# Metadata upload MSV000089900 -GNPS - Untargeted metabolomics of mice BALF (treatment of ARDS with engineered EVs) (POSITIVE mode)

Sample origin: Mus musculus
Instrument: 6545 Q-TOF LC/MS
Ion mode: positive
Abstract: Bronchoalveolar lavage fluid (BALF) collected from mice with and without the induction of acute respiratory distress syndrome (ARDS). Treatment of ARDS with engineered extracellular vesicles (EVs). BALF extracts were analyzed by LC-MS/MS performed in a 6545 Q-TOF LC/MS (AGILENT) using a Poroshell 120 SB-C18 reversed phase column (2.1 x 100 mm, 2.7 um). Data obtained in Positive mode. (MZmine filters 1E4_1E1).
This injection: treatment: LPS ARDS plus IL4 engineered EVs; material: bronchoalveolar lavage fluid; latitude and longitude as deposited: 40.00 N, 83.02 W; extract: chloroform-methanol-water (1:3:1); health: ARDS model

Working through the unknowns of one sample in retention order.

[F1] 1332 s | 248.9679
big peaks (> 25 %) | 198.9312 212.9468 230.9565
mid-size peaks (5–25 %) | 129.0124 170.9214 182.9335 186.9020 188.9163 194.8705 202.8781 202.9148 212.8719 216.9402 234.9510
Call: Reads as inorganic or metal-containing ion. (p = 0.80)

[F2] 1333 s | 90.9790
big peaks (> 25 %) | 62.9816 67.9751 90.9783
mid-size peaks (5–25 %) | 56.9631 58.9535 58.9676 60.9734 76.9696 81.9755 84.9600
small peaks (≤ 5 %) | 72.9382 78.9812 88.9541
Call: Reads as inorganic or metal-containing ion. (p = 0.80)

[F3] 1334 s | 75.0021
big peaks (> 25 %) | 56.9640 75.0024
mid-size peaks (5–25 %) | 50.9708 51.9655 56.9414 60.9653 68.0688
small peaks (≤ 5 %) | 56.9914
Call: Reads as inorganic or metal-containing ion. This scan alone may not settle the call. (p = 0.78)

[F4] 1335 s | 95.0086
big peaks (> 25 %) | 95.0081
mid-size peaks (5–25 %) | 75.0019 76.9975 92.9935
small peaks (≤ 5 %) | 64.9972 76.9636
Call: Precursor loses H2O to 76.9975, HF to 75.0019.

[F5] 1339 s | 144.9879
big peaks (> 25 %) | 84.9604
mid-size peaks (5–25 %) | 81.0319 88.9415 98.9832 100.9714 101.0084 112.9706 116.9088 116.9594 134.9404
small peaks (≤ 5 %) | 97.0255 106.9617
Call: Reads as inorganic or metal-containing ion. (p = 0.80)

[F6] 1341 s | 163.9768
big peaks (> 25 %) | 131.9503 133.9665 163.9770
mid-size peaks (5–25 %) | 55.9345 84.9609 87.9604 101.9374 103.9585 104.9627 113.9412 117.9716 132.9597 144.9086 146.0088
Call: Reads as inorganic or metal-containing ion. This scan alone may not settle the call. (p = 0.78)

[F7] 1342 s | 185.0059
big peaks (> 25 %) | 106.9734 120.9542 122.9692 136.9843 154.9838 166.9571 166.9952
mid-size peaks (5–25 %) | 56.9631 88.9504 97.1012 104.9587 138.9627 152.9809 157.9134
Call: Reads as inorganic or metal-containing ion. (p = 0.80)

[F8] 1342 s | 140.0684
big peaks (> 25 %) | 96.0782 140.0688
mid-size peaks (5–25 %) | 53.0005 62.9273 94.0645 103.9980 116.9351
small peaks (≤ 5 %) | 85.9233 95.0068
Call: Precursor loses CO2 to 96.0782. Ion C5H11NNaO2+, likely [M+Na]+ of C5H11NO2; structure open. (p = 0.74).
Structure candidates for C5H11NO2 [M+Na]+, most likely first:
VALINE, CC(C)C(N)C(=O)O: 0.11
something else: 0.89

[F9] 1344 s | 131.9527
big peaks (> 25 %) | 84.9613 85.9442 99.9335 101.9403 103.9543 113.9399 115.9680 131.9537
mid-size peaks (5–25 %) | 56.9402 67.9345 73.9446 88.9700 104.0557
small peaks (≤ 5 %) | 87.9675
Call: Reads as inorganic or metal-containing ion. (p = 0.80)

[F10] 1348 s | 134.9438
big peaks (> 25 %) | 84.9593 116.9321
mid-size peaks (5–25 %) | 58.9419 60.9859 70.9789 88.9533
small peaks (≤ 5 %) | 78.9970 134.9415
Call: Reads as inorganic or metal-containing ion. (p = 0.80)

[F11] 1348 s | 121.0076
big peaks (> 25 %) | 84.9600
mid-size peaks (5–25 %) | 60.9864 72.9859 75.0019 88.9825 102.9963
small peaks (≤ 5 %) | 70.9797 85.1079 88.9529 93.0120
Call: Reads as inorganic or metal-containing ion. (p = 0.80)

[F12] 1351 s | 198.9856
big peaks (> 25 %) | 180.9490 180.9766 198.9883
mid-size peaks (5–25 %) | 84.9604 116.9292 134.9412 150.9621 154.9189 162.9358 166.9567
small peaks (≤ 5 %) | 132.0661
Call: Reads as inorganic or metal-containing ion. (p = 0.80)

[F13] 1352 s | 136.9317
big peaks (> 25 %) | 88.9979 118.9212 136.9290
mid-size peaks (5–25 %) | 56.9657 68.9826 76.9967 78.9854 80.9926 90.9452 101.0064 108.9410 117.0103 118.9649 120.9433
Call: Reads as inorganic or metal-containing ion. (p = 0.80)

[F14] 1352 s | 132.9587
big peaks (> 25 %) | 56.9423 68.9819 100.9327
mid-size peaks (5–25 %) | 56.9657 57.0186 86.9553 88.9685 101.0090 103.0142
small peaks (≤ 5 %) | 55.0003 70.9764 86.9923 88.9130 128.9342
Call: Reads as inorganic or metal-containing ion. (p = 0.80)

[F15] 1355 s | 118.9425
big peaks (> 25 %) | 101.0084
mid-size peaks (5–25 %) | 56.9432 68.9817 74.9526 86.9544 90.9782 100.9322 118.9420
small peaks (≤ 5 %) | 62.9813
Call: Reads as inorganic or metal-containing ion. (p = 0.80)

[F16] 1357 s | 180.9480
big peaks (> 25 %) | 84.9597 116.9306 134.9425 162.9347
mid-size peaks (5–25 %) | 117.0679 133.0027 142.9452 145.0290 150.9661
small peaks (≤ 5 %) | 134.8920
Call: Reads as inorganic or metal-containing ion. (p = 0.80)

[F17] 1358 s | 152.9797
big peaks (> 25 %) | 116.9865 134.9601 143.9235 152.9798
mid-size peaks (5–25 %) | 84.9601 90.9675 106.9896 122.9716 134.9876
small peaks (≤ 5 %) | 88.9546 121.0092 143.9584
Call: Reads as inorganic or metal-containing ion. This scan alone may not settle the call. (p = 0.78)

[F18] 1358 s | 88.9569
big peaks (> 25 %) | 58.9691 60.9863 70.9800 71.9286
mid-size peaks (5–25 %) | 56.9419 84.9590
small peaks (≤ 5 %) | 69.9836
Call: Reads as inorganic or metal-containing ion. (p = 0.80)

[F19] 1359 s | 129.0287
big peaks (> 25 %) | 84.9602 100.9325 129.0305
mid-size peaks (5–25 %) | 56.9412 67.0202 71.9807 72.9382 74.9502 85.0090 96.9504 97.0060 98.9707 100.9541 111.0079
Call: Reads as inorganic or metal-containing ion. (p = 0.80)

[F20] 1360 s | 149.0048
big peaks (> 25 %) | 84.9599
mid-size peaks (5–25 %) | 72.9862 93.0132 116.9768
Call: Reads as inorganic or metal-containing ion. (p = 0.80)

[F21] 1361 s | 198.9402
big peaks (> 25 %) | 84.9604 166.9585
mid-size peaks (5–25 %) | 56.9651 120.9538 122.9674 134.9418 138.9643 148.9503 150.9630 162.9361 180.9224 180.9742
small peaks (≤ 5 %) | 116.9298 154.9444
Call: Reads as inorganic or metal-containing ion. (p = 0.80)

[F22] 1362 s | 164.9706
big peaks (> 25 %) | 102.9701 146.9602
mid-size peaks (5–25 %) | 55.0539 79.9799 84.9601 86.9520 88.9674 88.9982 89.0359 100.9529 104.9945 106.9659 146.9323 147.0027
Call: Reads as inorganic or metal-containing ion. (p = 0.80)

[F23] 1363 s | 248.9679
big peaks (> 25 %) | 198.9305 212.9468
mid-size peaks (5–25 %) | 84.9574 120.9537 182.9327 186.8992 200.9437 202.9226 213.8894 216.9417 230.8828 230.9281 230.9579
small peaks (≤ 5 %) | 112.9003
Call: Reads as inorganic or metal-containing ion. (p = 0.80)

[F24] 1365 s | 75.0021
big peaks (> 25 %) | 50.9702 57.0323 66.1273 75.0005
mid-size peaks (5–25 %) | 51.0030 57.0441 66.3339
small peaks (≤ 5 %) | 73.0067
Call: Best ion formula, uncertain: CH3N2S+. This ion alone may not settle the call.

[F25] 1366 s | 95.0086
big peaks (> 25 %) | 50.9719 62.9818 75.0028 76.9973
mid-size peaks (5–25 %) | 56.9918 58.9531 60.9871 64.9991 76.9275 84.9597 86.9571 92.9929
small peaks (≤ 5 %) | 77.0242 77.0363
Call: Precursor loses H2O to 76.9973, HF to 75.0028, CH4O to 62.9818.

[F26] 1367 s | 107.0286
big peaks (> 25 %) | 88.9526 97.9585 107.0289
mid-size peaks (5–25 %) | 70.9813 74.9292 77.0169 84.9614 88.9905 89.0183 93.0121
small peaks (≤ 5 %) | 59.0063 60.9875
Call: Precursor loses H2O to 89.0183, CH2O to 77.0169.

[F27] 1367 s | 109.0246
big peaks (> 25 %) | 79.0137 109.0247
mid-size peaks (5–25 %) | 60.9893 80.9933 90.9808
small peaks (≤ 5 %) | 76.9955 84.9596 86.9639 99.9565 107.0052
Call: Precursor loses C2H4 to 80.9933, CH2O to 79.0137.

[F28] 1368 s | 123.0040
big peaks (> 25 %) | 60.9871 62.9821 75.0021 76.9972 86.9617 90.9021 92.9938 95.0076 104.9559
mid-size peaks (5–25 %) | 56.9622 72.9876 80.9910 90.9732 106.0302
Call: Precursor loses CO to 95.0076, CH2O to 92.9938, CH2O2 to 76.9972, C2H4O2 to 62.9821.

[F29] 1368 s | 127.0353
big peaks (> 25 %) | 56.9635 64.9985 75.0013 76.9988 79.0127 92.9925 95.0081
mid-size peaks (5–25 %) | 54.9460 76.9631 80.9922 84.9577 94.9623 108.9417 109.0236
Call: Reads as magnesium adduct ion (MgC3H7N2O2+). (p = 0.71)
